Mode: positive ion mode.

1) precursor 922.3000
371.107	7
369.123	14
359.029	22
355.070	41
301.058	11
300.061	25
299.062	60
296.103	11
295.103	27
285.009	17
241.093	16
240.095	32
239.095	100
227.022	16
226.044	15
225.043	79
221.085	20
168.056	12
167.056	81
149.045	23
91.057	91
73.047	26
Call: Reads as siloxane background ion. Retention 363 s.

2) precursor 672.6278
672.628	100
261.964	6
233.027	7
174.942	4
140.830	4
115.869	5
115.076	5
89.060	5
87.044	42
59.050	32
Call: Tentative formulas, best first: C44H82NO3+ (68% of fragment height). Assuming C44H82NO3+: peaks explained: 115.076 C6H11O2+, 87.044 C4H7O2+, 59.050 C3H7O+. Retention 452 s.

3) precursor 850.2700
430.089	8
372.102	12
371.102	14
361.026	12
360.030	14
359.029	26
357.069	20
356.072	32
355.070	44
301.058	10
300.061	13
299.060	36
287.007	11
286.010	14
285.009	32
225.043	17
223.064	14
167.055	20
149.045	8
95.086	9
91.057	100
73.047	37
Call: Reads as siloxane background ion. Retention 359 s.

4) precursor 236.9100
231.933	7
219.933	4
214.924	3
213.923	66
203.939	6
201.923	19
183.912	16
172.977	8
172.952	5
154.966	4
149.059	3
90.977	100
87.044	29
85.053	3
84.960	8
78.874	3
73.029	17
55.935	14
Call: Reads as inorganic or metal-containing ion. Retention 495 s.

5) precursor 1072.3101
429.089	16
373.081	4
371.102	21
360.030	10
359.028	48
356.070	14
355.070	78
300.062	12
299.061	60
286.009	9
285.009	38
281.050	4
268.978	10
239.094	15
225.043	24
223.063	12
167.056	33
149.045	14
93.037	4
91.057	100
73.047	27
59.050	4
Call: Reads as siloxane background ion. Retention 394 s.

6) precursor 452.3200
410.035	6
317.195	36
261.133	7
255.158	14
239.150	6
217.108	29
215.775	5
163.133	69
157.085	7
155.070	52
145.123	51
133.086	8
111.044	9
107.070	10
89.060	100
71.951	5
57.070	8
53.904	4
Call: Tentatively Bis[2-(2-butoxyethoxy)ethyl] hexandioate, CCCCOCCOCCOC(=O)CCCCC(=O)OCCOCCOCCCC (C22H42O8, [M+NH4]+). Retention 365 s.
Peak assignments: 239.150 = C10H23O6+ | 217.108 = C10H17O5+ | 163.133 = C8H19O3+ | 157.085 = C8H13O3+ | 155.070 = C8H11O3+ | 145.123 = C8H17O2+ | 133.086 = C6H13O3+ | 111.044 = C6H7O2+ | 107.070 = C4H11O3+ | 89.060 = C4H9O2+ | 57.070 = C4H9+
Chance of each structure for C22H42O8 [M+NH4]+: Bis[2-(2-butoxyethoxy)ethyl] hexandioate, CCCCOCCOCCOC(=O)CCCCC(=O)OCCOCCOCCCC (0.69) | bis[2-(2-butoxyethoxy)ethyl] 2-propylpropanedioate, CCCCOCCOCCOC(=O)C(CCC)C(=O)OCCOCCOCCCC (0.03) | none of these (0.28)

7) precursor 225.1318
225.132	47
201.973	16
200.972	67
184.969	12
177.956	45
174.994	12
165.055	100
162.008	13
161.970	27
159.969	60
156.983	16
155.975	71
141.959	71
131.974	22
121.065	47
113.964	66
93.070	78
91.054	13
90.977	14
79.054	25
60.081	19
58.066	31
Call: Ion formula C12H18NO3+; adduct and structure open. The selected precursor is its M+1 isotope peak. Retention 510 s.

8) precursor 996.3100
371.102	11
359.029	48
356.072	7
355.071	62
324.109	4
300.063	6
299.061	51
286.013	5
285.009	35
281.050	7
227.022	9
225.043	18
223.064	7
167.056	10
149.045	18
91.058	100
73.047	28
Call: Reads as siloxane background ion. Retention 381 s.

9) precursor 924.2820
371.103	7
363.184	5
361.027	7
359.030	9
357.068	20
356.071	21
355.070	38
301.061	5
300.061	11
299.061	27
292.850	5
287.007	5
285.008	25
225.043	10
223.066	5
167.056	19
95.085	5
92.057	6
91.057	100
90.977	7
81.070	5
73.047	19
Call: Reads as siloxane background ion. Retention 453 s.

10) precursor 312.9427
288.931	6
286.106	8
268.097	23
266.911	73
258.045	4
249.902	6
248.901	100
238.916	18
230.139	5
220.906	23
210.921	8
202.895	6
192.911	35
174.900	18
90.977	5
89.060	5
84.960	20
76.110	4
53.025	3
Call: Reads as inorganic or metal-containing ion. Retention 522 s.

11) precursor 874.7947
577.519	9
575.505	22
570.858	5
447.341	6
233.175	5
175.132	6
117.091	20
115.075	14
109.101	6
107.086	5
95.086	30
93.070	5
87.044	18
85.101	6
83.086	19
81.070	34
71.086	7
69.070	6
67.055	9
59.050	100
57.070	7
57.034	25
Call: Small ions: 109.101 C8H13+, 95.086 C7H11+, 93.070 C7H9+, 87.044 C4H7O2+, 85.101 C6H13+, 83.086 C6H11+, 81.070 C6H9+, 71.086 C5H11+, 69.070 C5H9+, 67.055 C5H7+, 59.050 C3H7O+, 57.070 C4H9+, 57.034 C3H5O+. Retention 459 s.

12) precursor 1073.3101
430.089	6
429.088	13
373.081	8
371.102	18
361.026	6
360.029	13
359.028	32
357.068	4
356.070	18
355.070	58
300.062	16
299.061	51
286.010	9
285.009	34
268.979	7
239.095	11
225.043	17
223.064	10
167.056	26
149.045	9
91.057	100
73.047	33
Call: Reads as siloxane background ion. Retention 372 s.

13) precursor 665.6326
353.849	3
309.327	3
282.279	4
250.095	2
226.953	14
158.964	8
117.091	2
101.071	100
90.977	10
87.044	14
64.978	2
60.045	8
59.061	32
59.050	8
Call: Small ions: 101.071 C4H9N2O+, 87.044 C4H7O2+, 60.045 C2H6NO+, 59.061 C2H7N2+, 59.050 C3H7O+. Retention 399 s.

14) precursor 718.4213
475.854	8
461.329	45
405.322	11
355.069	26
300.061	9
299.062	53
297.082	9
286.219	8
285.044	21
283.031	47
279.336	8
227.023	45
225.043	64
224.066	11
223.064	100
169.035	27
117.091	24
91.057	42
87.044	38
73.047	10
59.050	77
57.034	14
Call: Reads as siloxane background ion. Retention 357 s.

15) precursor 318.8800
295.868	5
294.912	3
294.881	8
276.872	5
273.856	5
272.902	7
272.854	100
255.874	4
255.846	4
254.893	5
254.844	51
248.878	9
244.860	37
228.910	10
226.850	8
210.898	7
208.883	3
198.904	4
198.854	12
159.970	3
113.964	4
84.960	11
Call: Reads as inorganic or metal-containing ion. Retention 468 s.

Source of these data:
Mass spectrometer: Q Exactive
This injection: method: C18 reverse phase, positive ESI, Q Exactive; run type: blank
